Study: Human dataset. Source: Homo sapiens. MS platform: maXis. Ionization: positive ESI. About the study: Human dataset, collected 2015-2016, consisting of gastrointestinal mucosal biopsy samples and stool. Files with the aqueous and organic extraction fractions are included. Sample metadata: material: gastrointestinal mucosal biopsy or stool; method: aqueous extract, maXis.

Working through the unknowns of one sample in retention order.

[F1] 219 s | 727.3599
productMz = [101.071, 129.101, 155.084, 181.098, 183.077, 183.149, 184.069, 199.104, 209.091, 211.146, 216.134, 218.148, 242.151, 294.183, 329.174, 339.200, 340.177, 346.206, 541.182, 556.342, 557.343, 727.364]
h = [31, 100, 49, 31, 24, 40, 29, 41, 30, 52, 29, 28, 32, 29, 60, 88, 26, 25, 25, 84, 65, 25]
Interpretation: Ranked ion formulas (unconfirmed): C43H47N6O5+ (100% of fragment height). Top candidate: [M+H]+ of C43H46N6O5. Assuming C43H47N6O5+: peaks explained: 556.342 C37H42N5+, 541.182 C33H25N4O4+, 339.200 C16H27N4O4+, 216.134 C9H18N3O3+, 209.091 C10H13N2O3+, 199.104 C4H15N4O5+, 183.149 C10H19N2O+, 183.077 C8H11N2O3+, 181.098 C9H13N2O2+, 155.084 C12H11+, 101.071 C4H9N2O+. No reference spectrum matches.

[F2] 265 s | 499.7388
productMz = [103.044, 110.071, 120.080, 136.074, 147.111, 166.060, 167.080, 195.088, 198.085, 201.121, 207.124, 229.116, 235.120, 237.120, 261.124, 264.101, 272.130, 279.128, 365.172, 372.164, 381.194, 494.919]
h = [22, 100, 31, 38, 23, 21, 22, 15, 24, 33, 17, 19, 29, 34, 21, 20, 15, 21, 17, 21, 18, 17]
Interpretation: Small ions: 147.111 C6H15N2O2+. Formula: undetermined. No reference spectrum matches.

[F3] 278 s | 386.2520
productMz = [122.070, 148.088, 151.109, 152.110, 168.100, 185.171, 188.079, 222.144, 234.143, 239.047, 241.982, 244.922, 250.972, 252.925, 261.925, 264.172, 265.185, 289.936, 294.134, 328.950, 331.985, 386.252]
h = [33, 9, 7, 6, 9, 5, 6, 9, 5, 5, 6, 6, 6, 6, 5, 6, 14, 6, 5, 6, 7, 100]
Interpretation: [M+H]+ of C21H31N5O2; best candidate, uncertain: buspirone, O=C1CC2(CCCC2)CC(=O)N1CCCCN1CCN(c2ncccn2)CC1.

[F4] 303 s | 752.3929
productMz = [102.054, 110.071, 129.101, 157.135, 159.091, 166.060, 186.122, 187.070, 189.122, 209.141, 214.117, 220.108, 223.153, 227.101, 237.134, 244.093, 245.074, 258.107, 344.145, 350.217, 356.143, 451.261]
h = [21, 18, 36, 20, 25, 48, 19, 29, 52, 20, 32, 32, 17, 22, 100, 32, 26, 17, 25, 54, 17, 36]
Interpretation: Small ions: 157.135 C8H17N2O+, 102.054 C4H8NO2+. Formula: undetermined. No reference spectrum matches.

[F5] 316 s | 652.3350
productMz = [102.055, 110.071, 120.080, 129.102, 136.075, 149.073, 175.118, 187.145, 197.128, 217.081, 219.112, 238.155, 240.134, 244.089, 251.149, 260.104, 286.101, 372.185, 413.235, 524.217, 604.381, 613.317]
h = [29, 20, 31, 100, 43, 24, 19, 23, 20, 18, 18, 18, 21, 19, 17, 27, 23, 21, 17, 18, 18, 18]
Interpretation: Small ions: 102.055 C4H8NO2+. Formula: undetermined. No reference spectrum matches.

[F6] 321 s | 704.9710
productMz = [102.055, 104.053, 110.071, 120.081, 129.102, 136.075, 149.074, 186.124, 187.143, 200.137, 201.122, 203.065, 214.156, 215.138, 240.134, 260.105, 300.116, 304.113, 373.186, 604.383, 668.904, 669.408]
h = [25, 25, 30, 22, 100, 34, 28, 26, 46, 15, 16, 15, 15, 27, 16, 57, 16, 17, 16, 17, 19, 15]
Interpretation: Small ions: 102.055 C4H8NO2+. Formula: undetermined. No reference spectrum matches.

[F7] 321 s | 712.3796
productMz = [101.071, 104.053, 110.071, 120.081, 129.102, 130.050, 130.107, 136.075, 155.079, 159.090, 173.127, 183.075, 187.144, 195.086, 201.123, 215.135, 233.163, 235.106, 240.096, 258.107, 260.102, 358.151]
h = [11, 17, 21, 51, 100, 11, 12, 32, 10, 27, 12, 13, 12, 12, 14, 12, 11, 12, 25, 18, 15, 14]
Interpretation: Small ions: 101.071 C4H9N2O+. Ranked ion formulas (unconfirmed): C31H54N9O8S+ (100% of fragment height). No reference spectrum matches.

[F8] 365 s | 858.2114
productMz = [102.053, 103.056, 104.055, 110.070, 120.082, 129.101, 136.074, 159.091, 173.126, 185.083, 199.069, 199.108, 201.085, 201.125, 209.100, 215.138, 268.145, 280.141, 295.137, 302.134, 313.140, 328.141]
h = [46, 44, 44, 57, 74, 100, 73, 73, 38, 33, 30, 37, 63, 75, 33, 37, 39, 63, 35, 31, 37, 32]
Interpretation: Small ions: 102.053 C4H8NO2+. Formula: undetermined. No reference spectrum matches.
